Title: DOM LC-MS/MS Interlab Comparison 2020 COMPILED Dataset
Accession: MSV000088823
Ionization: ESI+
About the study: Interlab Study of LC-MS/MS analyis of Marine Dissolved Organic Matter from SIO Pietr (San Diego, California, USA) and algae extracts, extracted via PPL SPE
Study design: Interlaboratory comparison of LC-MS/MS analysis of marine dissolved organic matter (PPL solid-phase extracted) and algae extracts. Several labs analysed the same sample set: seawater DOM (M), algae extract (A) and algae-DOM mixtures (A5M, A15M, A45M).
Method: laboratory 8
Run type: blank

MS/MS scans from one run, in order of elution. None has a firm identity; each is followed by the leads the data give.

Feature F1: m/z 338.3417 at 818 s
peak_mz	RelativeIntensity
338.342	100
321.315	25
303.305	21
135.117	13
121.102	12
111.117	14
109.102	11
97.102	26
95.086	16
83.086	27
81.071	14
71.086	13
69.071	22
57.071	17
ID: Tentatively the lipid FA 22:1 amide (C22H43NO, [M+H]+). Estimated probability 0.58.
Peak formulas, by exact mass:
- 57.071 = C4H9+
- 69.071 = C5H9+
- 71.086 = C5H11+
- 81.071 = C6H9+
- 83.086 = C6H11+
- 95.086 = C7H11+
- 97.102 = C7H13+
- 109.102 = C8H13+
- 111.117 = C8H15+
- 121.102 = C9H13+
- 135.117 = C10H15+
- 303.305 = C22H39+ (loss of H2O + NH3)
- 321.315 = C22H41O+ (loss of NH3)
- 338.342 = C22H44NO+ precursor

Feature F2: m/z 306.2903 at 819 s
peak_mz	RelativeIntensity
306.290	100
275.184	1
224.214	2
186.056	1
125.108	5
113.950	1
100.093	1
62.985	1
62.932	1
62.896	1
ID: Tentatively 1,2,3-tricyclohexylguanidine, C1CCC(N=C(NC2CCCCC2)NC2CCCCC2)CC1 (C19H35N3, [M+H]+).

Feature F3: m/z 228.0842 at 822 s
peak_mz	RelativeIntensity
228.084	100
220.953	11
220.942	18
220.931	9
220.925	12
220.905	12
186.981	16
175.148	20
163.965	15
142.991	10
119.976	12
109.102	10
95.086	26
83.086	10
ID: Formula: undetermined. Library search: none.

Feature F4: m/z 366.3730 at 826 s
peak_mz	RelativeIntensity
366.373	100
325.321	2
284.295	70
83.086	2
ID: Likely N-cyclohexyloctadecanamide, CCCCCCCCCCCCCCCCCC(=O)NC1CCCCC1 or a close isomer (C24H47NO, [M+H]+). Estimated probability 0.76.
Peak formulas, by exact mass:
- 284.295 = C18H38NO+ (loss of C6H10)
- 366.373 = C24H48NO+ precursor
Structure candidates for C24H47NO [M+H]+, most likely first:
- N-cyclohexyloctadecanamide, CCCCCCCCCCCCCCCCCC(=O)NC1CCCCC1 (0.76)
- not listed (0.24)

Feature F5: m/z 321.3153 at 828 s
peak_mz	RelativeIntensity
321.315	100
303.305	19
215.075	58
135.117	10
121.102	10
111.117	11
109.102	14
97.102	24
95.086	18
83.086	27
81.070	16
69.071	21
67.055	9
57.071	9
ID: Ion formula probably C22H41O+. Estimated probability 0.84.
Peak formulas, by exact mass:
- 57.071 = C4H9+
- 67.055 = C5H7+
- 69.071 = C5H9+
- 81.070 = C6H9+
- 83.086 = C6H11+
- 95.086 = C7H11+
- 97.102 = C7H13+
- 109.102 = C8H13+
- 111.117 = C8H15+
- 121.102 = C9H13+
- 135.117 = C10H15+ (loss of C12H26O)
- 303.305 = C22H39+ (loss of H2O)
- 321.315 = C22H41O+ precursor

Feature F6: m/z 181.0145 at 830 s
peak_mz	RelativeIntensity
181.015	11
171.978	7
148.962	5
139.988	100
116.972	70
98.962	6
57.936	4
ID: Reads as inorganic or metal-containing ion. Estimated probability 0.80.

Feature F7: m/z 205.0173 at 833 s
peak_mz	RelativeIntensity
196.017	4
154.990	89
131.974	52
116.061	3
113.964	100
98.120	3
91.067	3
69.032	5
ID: Likely iron adduct ion: FeC7H9N4+. Estimated probability 0.87.

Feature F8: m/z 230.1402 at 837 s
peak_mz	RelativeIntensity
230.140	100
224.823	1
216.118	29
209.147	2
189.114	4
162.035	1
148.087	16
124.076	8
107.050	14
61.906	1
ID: Ion formula probably C12H16N5+. Another ion of the same compound would help confirm this.

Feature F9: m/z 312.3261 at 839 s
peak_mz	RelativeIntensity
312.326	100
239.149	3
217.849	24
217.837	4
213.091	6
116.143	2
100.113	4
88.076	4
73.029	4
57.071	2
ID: Ion formula probably C20H42NO+. This scan alone may not settle the call.

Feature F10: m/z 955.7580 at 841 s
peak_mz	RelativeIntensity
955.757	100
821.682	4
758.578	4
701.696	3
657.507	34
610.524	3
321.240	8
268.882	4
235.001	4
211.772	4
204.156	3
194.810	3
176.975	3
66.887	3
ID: Ion formula probably C57H104NaO9+.
Peak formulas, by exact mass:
- 321.240 = C18H34NaO3+
- 657.507 = C39H70NaO6+
- 955.757 = C57H104NaO9+ precursor

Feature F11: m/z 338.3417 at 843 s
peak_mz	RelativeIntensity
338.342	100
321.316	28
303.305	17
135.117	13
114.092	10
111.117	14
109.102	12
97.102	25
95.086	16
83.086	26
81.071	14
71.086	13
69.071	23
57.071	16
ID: Ion C22H44NO+, likely [M+H]+ of C22H43NO; structure open. Estimated probability 0.95.
Peak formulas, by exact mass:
- 57.071 = C4H9+
- 69.071 = C5H9+
- 71.086 = C5H11+
- 81.071 = C6H9+
- 83.086 = C6H11+
- 95.086 = C7H11+
- 97.102 = C7H13+
- 109.102 = C8H13+
- 111.117 = C8H15+
- 114.092 = C6H12NO+
- 135.117 = C10H15+
- 303.305 = C22H39+ (loss of H2O + NH3)
- 321.316 = C22H41O+ (loss of NH3)
- 338.342 = C22H44NO+ precursor

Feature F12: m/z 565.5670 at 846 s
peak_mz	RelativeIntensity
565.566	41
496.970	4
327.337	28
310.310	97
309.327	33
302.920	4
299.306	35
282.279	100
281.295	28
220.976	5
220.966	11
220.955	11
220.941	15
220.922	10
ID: Likely N-[2-(hexadecanoylamino)ethyl]octadecanamide, CCCCCCCCCCCCCCCCCC(=O)NCCNC(=O)CCCCCCCCCCCCCCC or a close isomer (C36H72N2O2, [M+H]+). Estimated probability 0.72.
Peak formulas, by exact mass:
- 281.295 = C18H37N2+
- 282.279 = C18H36NO+
- 309.327 = C20H41N2+
- 310.310 = C20H40NO+
- 565.566 = C36H73N2O2+ precursor
Structure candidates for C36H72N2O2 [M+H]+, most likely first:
- N-[2-(hexadecanoylamino)ethyl]octadecanamide, CCCCCCCCCCCCCCCCCC(=O)NCCNC(=O)CCCCCCCCCCCCCCC (0.72)
- not listed (0.28)

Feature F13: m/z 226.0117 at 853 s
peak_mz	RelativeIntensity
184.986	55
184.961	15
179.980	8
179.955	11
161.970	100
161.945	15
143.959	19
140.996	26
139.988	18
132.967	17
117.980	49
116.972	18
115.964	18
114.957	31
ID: Reads as inorganic or metal-containing ion. Estimated probability 0.80.

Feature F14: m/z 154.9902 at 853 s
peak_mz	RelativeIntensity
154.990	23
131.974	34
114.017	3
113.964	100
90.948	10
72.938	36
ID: Reads as inorganic or metal-containing ion. Estimated probability 0.80.

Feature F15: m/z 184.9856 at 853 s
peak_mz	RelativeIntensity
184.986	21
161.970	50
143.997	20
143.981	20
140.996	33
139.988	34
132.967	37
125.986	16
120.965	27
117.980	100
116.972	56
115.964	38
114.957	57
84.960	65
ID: Reads as inorganic or metal-containing ion. Estimated probability 0.80.

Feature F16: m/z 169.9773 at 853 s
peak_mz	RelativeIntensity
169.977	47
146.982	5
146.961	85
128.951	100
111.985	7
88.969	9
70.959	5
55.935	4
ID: Reads as inorganic or metal-containing ion. Estimated probability 0.80.

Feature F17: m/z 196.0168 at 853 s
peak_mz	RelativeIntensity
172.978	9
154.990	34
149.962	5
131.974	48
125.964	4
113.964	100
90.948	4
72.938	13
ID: Reads as inorganic or metal-containing ion. Estimated probability 0.80.

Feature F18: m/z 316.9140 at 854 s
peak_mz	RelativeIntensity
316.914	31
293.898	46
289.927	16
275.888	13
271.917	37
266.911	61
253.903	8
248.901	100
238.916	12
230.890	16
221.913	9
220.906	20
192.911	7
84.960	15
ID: Reads as inorganic or metal-containing ion. Estimated probability 0.80.

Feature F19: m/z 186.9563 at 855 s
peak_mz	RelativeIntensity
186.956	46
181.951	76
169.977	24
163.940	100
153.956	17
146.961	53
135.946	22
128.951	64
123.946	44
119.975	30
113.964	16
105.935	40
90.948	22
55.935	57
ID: Reads as inorganic or metal-containing ion. Estimated probability 0.80.

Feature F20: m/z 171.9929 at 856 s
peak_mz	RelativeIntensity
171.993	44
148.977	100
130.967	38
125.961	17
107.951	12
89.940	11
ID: Reads as inorganic or metal-containing ion. Estimated probability 0.80.

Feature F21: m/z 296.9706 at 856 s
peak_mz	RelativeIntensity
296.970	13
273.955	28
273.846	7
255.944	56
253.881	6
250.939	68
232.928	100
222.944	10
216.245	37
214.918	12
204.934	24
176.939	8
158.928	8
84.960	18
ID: Reads as inorganic or metal-containing ion. Estimated probability 0.80.

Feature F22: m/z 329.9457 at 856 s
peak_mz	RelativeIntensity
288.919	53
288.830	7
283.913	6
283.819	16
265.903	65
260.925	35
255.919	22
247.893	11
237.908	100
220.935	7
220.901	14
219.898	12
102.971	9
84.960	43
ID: Reads as inorganic or metal-containing ion. Estimated probability 0.80.

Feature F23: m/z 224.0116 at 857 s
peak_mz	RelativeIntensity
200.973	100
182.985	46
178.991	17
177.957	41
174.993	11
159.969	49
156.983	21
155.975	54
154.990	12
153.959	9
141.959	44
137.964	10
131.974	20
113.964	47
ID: Reads as inorganic or metal-containing ion. Estimated probability 0.80.

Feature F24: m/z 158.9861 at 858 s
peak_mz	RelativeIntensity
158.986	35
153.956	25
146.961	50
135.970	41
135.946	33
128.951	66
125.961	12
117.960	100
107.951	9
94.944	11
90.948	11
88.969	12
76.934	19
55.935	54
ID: Reads as inorganic or metal-containing ion. Estimated probability 0.80.

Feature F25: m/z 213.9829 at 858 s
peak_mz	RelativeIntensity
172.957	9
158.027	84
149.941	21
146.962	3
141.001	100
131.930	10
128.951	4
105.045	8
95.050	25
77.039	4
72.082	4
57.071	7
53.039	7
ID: Reads as inorganic or metal-containing ion. This scan alone may not settle the call. Estimated probability 0.78.

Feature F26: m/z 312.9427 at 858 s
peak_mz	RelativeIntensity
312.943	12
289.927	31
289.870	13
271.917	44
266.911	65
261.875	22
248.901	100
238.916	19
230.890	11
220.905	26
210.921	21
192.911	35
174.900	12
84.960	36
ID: Reads as inorganic or metal-containing ion. Estimated probability 0.80.

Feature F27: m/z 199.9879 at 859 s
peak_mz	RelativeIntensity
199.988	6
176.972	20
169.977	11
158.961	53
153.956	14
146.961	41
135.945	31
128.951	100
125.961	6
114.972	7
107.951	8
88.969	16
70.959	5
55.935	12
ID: Reads as inorganic or metal-containing ion. Estimated probability 0.80.

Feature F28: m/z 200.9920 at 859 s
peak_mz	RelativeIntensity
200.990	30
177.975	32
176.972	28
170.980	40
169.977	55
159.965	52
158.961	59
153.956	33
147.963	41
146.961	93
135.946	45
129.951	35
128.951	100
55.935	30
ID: Reads as inorganic or metal-containing ion. Estimated probability 0.80.

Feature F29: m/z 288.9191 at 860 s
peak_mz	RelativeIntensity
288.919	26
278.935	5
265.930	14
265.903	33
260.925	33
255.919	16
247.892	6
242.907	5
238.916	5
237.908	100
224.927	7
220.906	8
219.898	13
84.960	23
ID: Reads as inorganic or metal-containing ion. Estimated probability 0.80.
